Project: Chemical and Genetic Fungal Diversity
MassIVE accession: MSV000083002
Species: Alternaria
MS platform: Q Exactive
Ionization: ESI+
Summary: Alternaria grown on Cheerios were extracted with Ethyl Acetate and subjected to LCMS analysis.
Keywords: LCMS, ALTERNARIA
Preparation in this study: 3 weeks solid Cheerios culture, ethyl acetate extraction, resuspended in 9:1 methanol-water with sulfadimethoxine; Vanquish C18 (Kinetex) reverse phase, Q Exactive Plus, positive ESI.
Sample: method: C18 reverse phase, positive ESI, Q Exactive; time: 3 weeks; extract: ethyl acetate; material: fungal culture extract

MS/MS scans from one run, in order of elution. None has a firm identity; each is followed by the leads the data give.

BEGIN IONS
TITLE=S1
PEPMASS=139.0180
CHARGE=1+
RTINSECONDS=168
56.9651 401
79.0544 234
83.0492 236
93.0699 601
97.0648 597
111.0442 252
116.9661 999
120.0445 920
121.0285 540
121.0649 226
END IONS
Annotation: No formula scored well. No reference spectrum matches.

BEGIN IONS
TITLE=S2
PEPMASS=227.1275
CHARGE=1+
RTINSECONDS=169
57.0338 139 C3H5O+ loss of C9H14O3
67.0544 519 C5H7+ loss of C7H12O4
83.0491 155 C5H7O+ loss of C7H12O3
109.1012 999 C8H13+ loss of C4H6O4
111.0441 176 C6H7O2+ loss of C6H12O2
115.0502 363
125.0598 300 C7H9O2+ loss of C5H10O2
129.0547 320 C6H9O3+ loss of C6H10O
169.0972 926
173.1173 397 C9H17O3+ loss of C3H2O
END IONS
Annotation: Ion C12H19O4+, likely [M+H]+ of C12H18O4; structure open. Confidence 0.88.

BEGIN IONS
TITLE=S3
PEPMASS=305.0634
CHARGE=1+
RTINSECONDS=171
113.0598 999 C6H9O2+ loss of C7H5NaO5
123.1169 106
143.0943 135
202.1076 96
224.0805 180
243.1130 97
259.0532 169
286.1439 163
288.0932 222
305.0630 360 C13H14NaO7+ (precursor)
END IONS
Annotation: Ion formula probably C13H14NaO7+. Another ion of the same compound would help confirm this. Confidence 0.90.

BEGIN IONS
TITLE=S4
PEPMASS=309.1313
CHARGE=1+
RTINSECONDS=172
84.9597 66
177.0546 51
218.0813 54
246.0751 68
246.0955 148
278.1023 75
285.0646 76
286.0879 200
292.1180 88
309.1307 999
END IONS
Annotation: Ion formula probably C14H22NaO6+. This spectrum alone may not be enough to confirm it.

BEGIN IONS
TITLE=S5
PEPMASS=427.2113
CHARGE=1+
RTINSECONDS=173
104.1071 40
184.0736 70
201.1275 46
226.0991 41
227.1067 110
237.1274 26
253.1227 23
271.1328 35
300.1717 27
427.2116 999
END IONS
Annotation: Small ions: 104.1071 C5H14NO+. No formula scored well. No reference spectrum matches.

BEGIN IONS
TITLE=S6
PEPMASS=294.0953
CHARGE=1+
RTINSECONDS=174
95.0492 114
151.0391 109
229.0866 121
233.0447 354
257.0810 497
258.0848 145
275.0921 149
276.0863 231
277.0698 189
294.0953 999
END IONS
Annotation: Mass differences fit NH3 to 277.0698. Small ions: 95.0492 C6H7O+. No formula scored well. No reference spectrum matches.

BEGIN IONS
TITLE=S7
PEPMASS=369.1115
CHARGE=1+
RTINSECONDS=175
121.0649 604 C8H9O+
144.0115 516 C5H6NO2S+
145.0649 627 C10H9O+
220.0429 454 C11H10NO2S+ loss of C5H11NO4
258.0069 585 C9H8NO6S+ loss of C7H13N
260.0740 519 C14H14NO2S+ loss of C2H7NO4
262.0534 475 C13H12NO3S+ loss of C3H9NO3
288.0689 999 C15H14NO3S+ loss of CH7NO3
334.0737 573 C16H16NO5S+ loss of H2O + NH3
351.1008 813 C16H19N2O5S+ loss of H2O
END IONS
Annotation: Ion C16H21N2O6S+, likely [M+H]+ of C16H20N2O6S; structure open. Confidence 0.85.

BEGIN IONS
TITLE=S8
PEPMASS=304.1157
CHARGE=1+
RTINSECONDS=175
81.0699 42 C6H9+
102.0915 48 C5H12NO+
112.0217 53
113.0598 877 C6H9O2+ loss of C8H10NNaO3
123.0441 50 C7H7O2+ loss of C7H12NNaO3
123.1169 47 C9H15+ loss of C5H4NNaO5
147.1169 58 C11H15+ loss of C3H4NNaO5
221.1172 87 C13H17O3+ loss of CH2NNaO2
287.1651 55
304.1158 999 C14H19NNaO5+ (precursor)
END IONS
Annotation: Ion formula probably C14H19NNaO5+. Confidence 0.60.
Possible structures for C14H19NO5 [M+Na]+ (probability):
C=C(C)C(=O)OCCOCCN1C(=O)C(C)=C(C)C1=O: 7%
Sanfetrinem, COC1CCCC2C1=C(C(=O)O)N1C(=O)C(C(C)O)C21: 5%
CCOC(=O)CCc1c[nH]c(C)c1C(=O)C(=O)OCC: 4%
none of these: 84%

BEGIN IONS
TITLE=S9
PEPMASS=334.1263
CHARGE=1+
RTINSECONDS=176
81.0699 44 C6H9+
120.0575 999 C8H8O+•
123.1168 175 C9H15+
270.0422 62
288.0519 61
292.0874 76
293.0576 98
294.0945 117 C12H17NNaO6+ loss of C3H4
302.0996 111 C14H17NNaO5+ loss of CH4O
334.1260 91 C15H21NNaO6+ (precursor)
END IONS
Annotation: Ion C15H21NNaO6+, likely [M+Na]+ of C15H21NO6; structure open. A better scan would help confirm this. Confidence 0.75.
Possible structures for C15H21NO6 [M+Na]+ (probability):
Spirostaphylotrichin X, CCC=C1C=CC(=O)C(O)C12C(=O)N(OC)C(C)(OC)C2O: 23%
COCOc1cc(O)c(C(=O)C=CN(C)C)c(OCOC)c1: 4%
none of these: 73%

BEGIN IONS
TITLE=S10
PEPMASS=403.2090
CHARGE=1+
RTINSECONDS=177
89.0599 10
133.0862 7
139.0730 8
163.0365 14
223.0976 9
245.1509 9
263.1619 564 C14H24NaO3+ loss of C7H8O3
264.1654 50
385.1982 7
403.2090 999 C21H32NaO6+ (precursor)
END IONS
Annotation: Ion C21H32NaO6+, likely [M+Na]+ of C21H32O6; structure open. Confidence 0.85.
Possible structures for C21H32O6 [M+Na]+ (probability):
Tricycloalterfurene C, CC(=CC1CC2(C)OC3=C(CC2O1)C(=O)CCC3O)CCC(O)C(C)(C)O: 14%
Tricycloalterfurene D, CC(=CC1CC2(C)OC3=C(CC2O1)C(=O)C(O)CC3)CCC(O)C(C)(C)O: 13%
CC1CC(=O)C2=C(O1)OC1(C)CCC3(O)C(C)(C)C(O)CC(O)C3(C)C1C2: 6%
none of these: 67%

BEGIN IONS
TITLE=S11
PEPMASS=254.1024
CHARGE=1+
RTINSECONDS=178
97.0649 325 C6H9O+ loss of C6H7NO4
123.0441 999 C7H7O2+ loss of C5H9NO3
179.0703 457 C10H11O3+ loss of C2H5NO2
191.1068 977
193.0500 320 C10H9O4+ loss of C2H7NO
209.1170 302
219.1016 831
235.0604 447
237.0755 686 C12H13O5+ loss of NH3
237.1120 515
END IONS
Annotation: Ion formula probably C12H16NO5+. Confidence 0.86.

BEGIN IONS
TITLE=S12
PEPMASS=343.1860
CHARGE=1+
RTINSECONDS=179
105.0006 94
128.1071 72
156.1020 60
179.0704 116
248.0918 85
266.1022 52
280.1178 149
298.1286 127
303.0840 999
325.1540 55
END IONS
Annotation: Mass differences fit C2H7N to 298.1286. Small ions: 156.1020 C8H14NO2+, 128.1071 C7H14NO+. No formula scored well. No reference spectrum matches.

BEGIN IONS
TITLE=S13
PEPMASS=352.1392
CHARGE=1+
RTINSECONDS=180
102.0915 408 C5H12NO+
133.0649 281 C9H9O+
159.0805 275 C11H11O+ loss of C6H11NO6
161.0598 534 C10H9O2+ loss of C7H13NO5
178.0862 269 C10H12NO2+ loss of C7H10O5
187.0756 498 C12H11O2+ loss of C5H11NO5
202.0865 484 C12H12NO2+ loss of C5H10O5
208.0969 388 C11H14NO3+ loss of C6H8O4
248.0920 501 C13H14NO4+ loss of C4H8O3
311.0292 999
END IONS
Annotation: Ion C17H22NO7+, likely [M+H]+ of C17H21NO7; structure open. Confidence 0.84.

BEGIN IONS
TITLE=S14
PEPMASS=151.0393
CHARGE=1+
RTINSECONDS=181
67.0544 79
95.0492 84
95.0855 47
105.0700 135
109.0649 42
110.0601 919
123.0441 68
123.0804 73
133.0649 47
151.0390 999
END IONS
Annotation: Ion formula probably C8H7O3+. Another ion of the same compound would help confirm this.

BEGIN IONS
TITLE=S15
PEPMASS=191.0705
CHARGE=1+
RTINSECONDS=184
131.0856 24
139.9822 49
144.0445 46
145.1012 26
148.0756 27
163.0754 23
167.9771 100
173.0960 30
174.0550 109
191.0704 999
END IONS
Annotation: Mass differences fit CO to 163.0754. Small ions: 131.0856 C10H11+. No formula scored well. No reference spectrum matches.

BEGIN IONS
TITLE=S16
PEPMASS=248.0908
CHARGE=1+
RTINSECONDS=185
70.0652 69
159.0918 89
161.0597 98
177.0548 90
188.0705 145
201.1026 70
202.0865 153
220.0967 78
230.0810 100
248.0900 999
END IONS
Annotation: Mass differences fit H2O to 230.0810, CO to 220.0967, CH2O2 to 202.0865, C2H4O2 to 188.0705. Small ions: 70.0652 C4H8N+. No formula scored well. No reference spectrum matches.

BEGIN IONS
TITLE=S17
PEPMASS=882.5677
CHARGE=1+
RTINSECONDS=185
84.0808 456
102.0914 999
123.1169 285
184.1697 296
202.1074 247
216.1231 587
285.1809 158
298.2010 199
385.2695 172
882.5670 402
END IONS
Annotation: Small ions: 123.1169 C9H15+, 102.0914 C5H12NO+, 84.0808 C5H10N+. No formula scored well. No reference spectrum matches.

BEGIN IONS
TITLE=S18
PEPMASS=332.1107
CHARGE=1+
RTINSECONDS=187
119.0163 184
139.0727 182 C6H12NaO2+ loss of C9H7NO4
151.0729 298 C7H12NaO2+ loss of C8H7NO4
162.0162 591 C6H5NNaO3+ loss of C9H14O3
221.0810 999 C12H13O4+ loss of C3H6NNaO2
222.0378 178 C8H9NNaO5+ loss of C7H10O
222.0843 278
291.0856 551 C15H15O6+ loss of H4NNa
315.0800 188
332.1107 165 C15H19NNaO6+ (precursor)
END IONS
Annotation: Ion formula probably C15H19NNaO6+. Confidence 0.62.

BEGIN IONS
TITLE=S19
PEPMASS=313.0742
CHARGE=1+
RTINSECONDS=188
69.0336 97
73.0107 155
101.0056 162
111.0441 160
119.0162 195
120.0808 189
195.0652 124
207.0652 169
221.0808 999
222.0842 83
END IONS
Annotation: Small ions: 120.0808 C8H10N+, 111.0441 C6H7O2+, 69.0336 C4H5O+. Candidate ion formulas, none certain: C14H17O6S+ (score 0.49, explains 85%). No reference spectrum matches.

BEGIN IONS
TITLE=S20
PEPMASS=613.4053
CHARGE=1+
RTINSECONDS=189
81.0699 47 C6H9+
84.0808 140 C5H10N+
116.1070 999 C6H14NO+
123.1168 149 C9H15+
142.1227 57 C8H16NO+
166.1590 31
198.1852 33
216.1230 126 C10H18NO4+
298.2012 95 C16H28NO4+
613.4048 340 C32H57N2O9+ (precursor)
END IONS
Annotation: Ion formula probably C32H57N2O9+. Confidence 0.78.

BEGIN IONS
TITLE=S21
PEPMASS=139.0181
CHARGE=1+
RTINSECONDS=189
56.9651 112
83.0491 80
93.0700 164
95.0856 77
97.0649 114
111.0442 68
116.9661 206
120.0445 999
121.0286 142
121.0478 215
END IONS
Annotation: No formula scored well. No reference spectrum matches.

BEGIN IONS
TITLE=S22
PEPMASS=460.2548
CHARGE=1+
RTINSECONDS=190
84.0808 89 C5H10N+
85.0648 56 C5H9O+
99.0441 127 C5H7O2+
123.1167 55 C9H15+
159.0652 929 C7H11O4+
246.1332 54 C11H20NO5+
320.1339 248 C13H22NO8+ loss of C9H16O
360.1652 847 C16H26NO8+ loss of C6H12O
361.1687 124
460.2542 999 C22H38NO9+ (precursor)
END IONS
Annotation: Ion C22H38NO9+, likely [M+H]+ of C22H37NO9; structure open. Confidence 0.80.
Possible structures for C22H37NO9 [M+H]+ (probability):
COC(=O)CCC(=O)OCCOC(=O)CCC(=O)OCCN1C(C)(C)CC(O)CC1(C)C (in silico): 18%
none of these: 82%

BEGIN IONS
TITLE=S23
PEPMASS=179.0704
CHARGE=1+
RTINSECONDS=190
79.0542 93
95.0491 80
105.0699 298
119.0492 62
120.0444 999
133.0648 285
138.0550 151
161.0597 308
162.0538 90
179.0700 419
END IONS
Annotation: Ion C10H11O3+, likely [M+H]+ of C10H10O3; structure open.

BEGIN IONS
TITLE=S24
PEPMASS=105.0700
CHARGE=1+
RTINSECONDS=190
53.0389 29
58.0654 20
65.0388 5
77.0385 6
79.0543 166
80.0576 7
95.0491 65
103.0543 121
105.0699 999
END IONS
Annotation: Composition C8H9+; not identified further.

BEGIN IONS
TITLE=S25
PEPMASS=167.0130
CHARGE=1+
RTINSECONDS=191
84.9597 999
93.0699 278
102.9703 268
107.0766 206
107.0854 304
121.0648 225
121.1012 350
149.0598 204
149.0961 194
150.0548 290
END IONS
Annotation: Likely inorganic or metal-containing ion. A better scan would help confirm this. Confidence 0.78.

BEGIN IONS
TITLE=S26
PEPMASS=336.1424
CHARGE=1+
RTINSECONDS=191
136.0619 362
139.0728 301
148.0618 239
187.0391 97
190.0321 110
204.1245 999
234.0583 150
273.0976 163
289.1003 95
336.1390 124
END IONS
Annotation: Ion formula probably C15H23NNaO6+. Another ion of the same compound would help confirm this.

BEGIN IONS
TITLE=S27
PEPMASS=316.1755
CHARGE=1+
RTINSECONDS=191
102.0914 227 C5H12NO+
156.1383 999 C9H18NO+ loss of C6H8O5
165.0910 237 C10H13O2+ loss of C5H13NO4
197.0630 195
221.0808 345 C12H13O4+ loss of C3H13NO2
222.0843 320
240.0631 220
242.0790 200 C11H14O6+•
275.0532 304
284.1493 297 C14H22NO5+ loss of CH4O
END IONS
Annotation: Ion formula probably C15H26NO6+. Confidence 0.83.

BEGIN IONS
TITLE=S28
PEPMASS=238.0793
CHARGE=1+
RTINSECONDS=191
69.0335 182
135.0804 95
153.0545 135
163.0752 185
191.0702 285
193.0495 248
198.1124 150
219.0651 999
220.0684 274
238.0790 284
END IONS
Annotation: Tentatively Radicinin, CC=Cc1cc2c(c(=O)o1)C(=O)C(O)C(C)O2 (C12H12O5, [M+H]+). What was isolated is the M+1 isotope of that ion. Confidence 0.59.

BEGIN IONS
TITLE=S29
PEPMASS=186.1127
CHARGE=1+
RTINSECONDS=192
57.0702 999 C4H9+ loss of C5H7NO3
81.0699 436 C6H9+ loss of C3H7NO3
85.0284 516 C4H5O2+ loss of C5H11NO
93.0699 162 C7H9+ loss of C2H7NO3
102.0550 837 C4H8NO2+ loss of C5H8O
102.0914 920 C5H12NO+ loss of C4H4O2
121.1012 397
123.0804 135 C8H11O+ loss of CH5NO2
123.1168 155
167.1067 249
END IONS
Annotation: Ion C9H16NO3+, likely [M+H]+ of C9H15NO3; structure open. Confidence 0.82.
Possible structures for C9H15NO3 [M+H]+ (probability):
CC(=O)CC(=O)NC(=O)CC(C)C (in silico): 7%
2-methyl-N-(3-oxobutanoyl)butanamide, CCC(C)C(=O)NC(=O)CC(C)=O: 6%
N-(3-oxobutanoyl)pentanamide, CCCCC(=O)NC(=O)CC(C)=O: 4%
none of these: 83%

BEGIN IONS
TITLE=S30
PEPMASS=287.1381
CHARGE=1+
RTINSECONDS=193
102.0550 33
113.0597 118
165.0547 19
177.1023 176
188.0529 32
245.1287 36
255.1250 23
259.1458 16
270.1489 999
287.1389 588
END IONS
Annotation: Ion formula probably C16H19N2O3+. A better scan would help confirm this. Much of the strong signal is not assigned to this ion.
